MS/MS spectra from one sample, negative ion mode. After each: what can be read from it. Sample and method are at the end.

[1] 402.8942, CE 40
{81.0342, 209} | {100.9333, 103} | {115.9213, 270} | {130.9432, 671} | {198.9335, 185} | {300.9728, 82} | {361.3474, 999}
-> Likely inorganic or metal-containing ion. A better scan would help confirm this. Estimated probability 0.78. The spectrum may be mixed. Elutes at 11.0 min.

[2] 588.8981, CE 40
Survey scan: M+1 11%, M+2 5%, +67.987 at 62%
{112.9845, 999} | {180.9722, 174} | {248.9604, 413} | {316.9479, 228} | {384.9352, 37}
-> Likely inorganic or metal-containing ion. Estimated probability 0.80. Elutes at 11.0 min.

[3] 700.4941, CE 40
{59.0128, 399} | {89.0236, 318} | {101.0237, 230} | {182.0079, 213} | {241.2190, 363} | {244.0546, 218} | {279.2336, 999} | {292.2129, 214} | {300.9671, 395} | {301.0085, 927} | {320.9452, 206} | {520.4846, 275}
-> Best ion formula, uncertain: C38H71NO8P-. A better scan would help confirm this. The spectrum may be mixed. Elutes at 11.0 min.

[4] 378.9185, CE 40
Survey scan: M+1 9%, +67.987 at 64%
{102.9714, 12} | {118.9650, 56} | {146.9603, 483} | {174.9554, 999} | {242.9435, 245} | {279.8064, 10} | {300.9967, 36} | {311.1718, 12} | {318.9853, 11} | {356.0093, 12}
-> Likely inorganic or metal-containing ion. Estimated probability 0.80. Elutes at 11.0 min.

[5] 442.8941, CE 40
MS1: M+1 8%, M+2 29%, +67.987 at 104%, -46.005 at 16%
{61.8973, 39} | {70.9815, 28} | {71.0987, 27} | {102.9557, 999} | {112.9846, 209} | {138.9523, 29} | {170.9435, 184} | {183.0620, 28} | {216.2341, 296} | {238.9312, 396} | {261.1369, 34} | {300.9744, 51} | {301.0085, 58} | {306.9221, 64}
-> Likely inorganic or metal-containing ion. Estimated probability 0.80. Elutes at 11.1 min.

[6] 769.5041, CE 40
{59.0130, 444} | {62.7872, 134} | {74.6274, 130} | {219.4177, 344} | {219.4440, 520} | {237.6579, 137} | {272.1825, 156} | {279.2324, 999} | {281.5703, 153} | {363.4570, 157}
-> Best ion formula, uncertain: C42H74O10P-. Much of the strong signal is not assigned to this ion. The spectrum may be mixed. Elutes at 11.0 min.

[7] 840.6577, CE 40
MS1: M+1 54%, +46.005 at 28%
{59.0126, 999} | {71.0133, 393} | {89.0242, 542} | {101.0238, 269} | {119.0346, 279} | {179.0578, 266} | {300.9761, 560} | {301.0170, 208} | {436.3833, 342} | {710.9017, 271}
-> Best ion formula, uncertain: C48H90NO10-. A better scan would help confirm this. Estimated probability 0.77. Elutes at 11.0 min.
Peak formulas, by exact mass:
  m/z 179.0578 C9H9NO3-•
  m/z 119.0346 C4H7O4-
  m/z 101.0238 C4H5O3-
  m/z 89.0242 C3H5O3-
  m/z 71.0133 C3H3O2-
  m/z 59.0126 C2H3O2-

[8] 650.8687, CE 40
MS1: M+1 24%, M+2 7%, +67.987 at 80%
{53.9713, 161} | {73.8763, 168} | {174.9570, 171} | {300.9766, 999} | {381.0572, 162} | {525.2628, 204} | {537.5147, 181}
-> Likely inorganic or metal-containing ion. Estimated probability 0.65. Elutes at 11.0 min.

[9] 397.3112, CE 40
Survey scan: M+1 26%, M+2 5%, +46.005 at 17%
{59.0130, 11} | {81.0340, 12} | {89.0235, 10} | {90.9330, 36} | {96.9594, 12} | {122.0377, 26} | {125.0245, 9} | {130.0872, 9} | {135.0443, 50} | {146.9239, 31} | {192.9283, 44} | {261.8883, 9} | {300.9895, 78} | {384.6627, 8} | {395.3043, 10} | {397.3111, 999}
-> Unassigned. Elutes at 11.0 min.

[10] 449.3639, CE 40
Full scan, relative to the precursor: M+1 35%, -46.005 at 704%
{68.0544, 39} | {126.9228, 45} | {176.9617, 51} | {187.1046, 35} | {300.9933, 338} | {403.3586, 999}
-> Best ion formula, uncertain: C28H49O4-. Another ion of the same compound would help confirm this. Elutes at 11.0 min.

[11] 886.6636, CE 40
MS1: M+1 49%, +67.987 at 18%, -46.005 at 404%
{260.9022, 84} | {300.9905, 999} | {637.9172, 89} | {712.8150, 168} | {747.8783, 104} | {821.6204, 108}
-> Best ion formula, uncertain: C49H92NO12-. Another ion of the same compound would help confirm this. Much of the strong signal is not assigned to this ion. Elutes at 11.0 min.

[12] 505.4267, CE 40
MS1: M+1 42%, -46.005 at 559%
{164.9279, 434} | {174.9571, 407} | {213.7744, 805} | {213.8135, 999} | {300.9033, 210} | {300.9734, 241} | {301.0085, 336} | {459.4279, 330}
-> Best ion formula, uncertain: C32H57O4-. Another ion of the same compound would help confirm this. Much of the strong signal is not assigned to this ion. Elutes at 11.1 min.

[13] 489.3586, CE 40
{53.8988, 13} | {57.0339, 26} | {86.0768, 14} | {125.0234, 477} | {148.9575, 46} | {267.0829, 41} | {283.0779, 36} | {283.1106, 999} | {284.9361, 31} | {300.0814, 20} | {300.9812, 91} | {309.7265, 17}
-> Best ion formula, uncertain: C30H49O5-. Much of the strong signal is not assigned to this ion. The spectrum may be mixed. Elutes at 11.0 min.

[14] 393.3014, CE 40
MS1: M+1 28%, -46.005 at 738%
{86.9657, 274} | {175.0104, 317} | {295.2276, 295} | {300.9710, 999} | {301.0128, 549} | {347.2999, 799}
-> Ion formula C24H41O4-; adduct and structure open. A better scan would help confirm this. Elutes at 11.1 min.

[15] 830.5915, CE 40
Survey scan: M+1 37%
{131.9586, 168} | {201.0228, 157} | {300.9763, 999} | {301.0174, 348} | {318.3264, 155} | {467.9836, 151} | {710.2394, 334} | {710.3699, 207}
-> Best ion formula, uncertain: C45H85NO10P-. Elutes at 11.1 min.

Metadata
Species: Triticum aestivum
MS platform: Thermo Q Exactive HF-X Orbitrap
Method: negative polarity, C18
Extract: 80% methanol
Material: grain
Strain: Zhoumai 22
Sample metadata: sample source: wheat grains; cultivar: ZM22
Study: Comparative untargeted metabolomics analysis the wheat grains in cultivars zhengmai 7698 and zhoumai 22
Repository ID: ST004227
